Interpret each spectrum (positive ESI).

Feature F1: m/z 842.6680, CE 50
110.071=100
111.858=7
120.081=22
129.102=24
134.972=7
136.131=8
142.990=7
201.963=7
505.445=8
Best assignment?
Low-mass fragments fit 129.102 C6H13N2O+, 120.081 C8H10N+, 110.071 C5H8N3+. Formula: undetermined. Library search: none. The spectrum may be mixed. Retention time: 820 s.

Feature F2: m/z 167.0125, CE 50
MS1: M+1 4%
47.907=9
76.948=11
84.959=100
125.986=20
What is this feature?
Reads as inorganic or metal-containing ion. Estimated probability 0.65. Retention time: 821 s.

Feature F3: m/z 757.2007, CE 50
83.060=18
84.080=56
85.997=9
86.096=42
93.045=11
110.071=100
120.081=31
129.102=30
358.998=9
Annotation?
Low-mass fragments fit 129.102 C6H13N2O+, 120.081 C8H10N+, 110.071 C5H8N3+, 93.045 C5H5N2+, 86.096 C5H12N+, 84.080 C5H10N+, 83.060 C4H7N2+. Formula: undetermined. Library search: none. The spectrum may be mixed. Retention time: 821 s.

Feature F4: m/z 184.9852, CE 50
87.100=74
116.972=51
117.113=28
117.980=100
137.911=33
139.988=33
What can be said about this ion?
Reads as inorganic or metal-containing ion. A better scan would help confirm this. Estimated probability 0.78. The spectrum may be mixed. Retention time: 821 s.

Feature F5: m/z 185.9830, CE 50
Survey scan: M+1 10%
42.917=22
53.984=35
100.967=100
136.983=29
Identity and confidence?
Reads as inorganic or metal-containing ion. Estimated probability 0.65. Retention time: 821 s.

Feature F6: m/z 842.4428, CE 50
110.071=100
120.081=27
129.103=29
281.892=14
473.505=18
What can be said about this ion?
Low-mass fragments fit 120.081 C8H10N+, 110.071 C5H8N3+. Formula: undetermined. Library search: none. The spectrum may be mixed. Retention time: 821 s.

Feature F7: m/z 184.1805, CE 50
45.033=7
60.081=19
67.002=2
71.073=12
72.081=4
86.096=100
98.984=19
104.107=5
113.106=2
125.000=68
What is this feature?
Tentative composition C10H22N3+. Estimated probability 0.84. The spectrum may be mixed. Retention time: 821 s.
Annotated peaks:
60.081: C3H10N+ (loss of C7H12N2)
72.081: C4H10N+ (loss of C6H12N2)
86.096: C5H12N+ (loss of C5H10N2)

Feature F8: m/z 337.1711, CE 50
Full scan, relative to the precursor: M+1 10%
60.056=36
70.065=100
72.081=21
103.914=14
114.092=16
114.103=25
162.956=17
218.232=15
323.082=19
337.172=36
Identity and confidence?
Ion C12H25N4O7+, likely [M+H]+ of C12H24N4O7; structure open. A better scan would help confirm this. Estimated probability 0.87. Retention time: 822 s.
Annotated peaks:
70.065: C4H8N+
72.081: C4H10N+
114.092: C6H12NO+
114.103: C5H12N3+
337.172: C12H25N4O7+ precursor

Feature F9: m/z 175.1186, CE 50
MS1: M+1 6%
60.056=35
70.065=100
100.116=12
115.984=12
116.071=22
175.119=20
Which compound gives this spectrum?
[M+H]+ of C6H14N4O2; a weak lead is Arginine, NC(N)=NCCCC(N)C(=O)O or something close to it. Likely class: Carboxylic acids and derivatives. Estimated probability 0.53. Retention time: 823 s.
Ranked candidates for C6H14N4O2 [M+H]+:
Arginine, NC(N)=NCCCC(N)C(=O)O (0.43)
other (0.57)
Annotated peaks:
70.065: C4H8N+ (loss of C2H7N3O2)
116.071: C5H10NO2+ (loss of CH5N3)
175.119: C6H15N4O2+ precursor

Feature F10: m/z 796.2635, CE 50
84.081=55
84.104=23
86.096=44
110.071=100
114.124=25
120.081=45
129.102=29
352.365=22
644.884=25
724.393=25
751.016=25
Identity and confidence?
Low-mass fragments fit 129.102 C6H13N2O+, 120.081 C8H10N+, 110.071 C5H8N3+, 86.096 C5H12N+, 84.081 C5H10N+. Formula: undetermined. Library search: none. Retention time: 823 s.

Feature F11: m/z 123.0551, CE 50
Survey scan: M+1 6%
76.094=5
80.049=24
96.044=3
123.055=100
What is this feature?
[M+H]+ of C6H6N2O; best candidate, uncertain: Nicotinamide, NC(=O)c1cccnc1. Estimated probability 0.51. Retention time: 824 s.
Ranked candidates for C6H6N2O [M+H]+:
Nicotinamide, NC(=O)c1cccnc1 (0.51)
Isonicotinamide, NC(=O)c1ccncc1 (0.13)
other (0.36)
Annotated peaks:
80.049: C5H6N+ (loss of HNCO)
96.044: C5H6NO+ (loss of HCN)
123.055: C6H7N2O+ precursor

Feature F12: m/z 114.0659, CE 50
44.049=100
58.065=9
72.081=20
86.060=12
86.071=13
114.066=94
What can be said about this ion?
[M+H]+ of C4H7N3O, probably Creatinine, CN1CC(=O)NC1=N. Likely class: Carboxylic acids and derivatives. Estimated probability 0.87. Retention time: 824 s.
Ranked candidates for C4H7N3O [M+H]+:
Creatinine, CN1CC(=O)NC1=N (0.87)
other (0.13)
Annotated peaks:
44.049: C2H6N+ (loss of C2H2N2O)
58.065: C3H8N+ (loss of CN2O)
86.071: C3H8N3+ (loss of CO)
114.066: C4H8N3O+ precursor

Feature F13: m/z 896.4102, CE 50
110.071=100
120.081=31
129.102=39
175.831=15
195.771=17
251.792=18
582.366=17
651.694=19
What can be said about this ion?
Low-mass fragments fit 129.102 C6H13N2O+, 120.081 C8H10N+, 110.071 C5H8N3+. Formula: undetermined. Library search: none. The spectrum may be mixed. Retention time: 824 s.

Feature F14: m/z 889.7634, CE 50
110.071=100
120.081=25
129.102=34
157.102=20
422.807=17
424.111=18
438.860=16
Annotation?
Low-mass fragments fit 129.102 C6H13N2O+, 120.081 C8H10N+, 110.071 C5H8N3+. Formula: undetermined. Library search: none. The spectrum may be mixed. Retention time: 824 s.

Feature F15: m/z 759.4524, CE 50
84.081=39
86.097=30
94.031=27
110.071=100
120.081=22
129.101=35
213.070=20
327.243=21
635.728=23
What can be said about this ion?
Low-mass fragments fit 120.081 C8H10N+, 110.071 C5H8N3+, 86.097 C5H12N+, 84.081 C5H10N+. Formula: undetermined. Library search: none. The spectrum may be mixed. Retention time: 824 s.

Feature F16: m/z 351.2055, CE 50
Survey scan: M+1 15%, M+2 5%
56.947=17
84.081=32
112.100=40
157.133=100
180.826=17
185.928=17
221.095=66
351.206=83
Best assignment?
Tentative composition C14H29N4O6+. The selected precursor is its M+2 isotope peak. Estimated probability 0.69. Retention time: 825 s.

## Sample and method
Instrument: Thermo Orbitrap Exploris 240
Run type: pooled QC
This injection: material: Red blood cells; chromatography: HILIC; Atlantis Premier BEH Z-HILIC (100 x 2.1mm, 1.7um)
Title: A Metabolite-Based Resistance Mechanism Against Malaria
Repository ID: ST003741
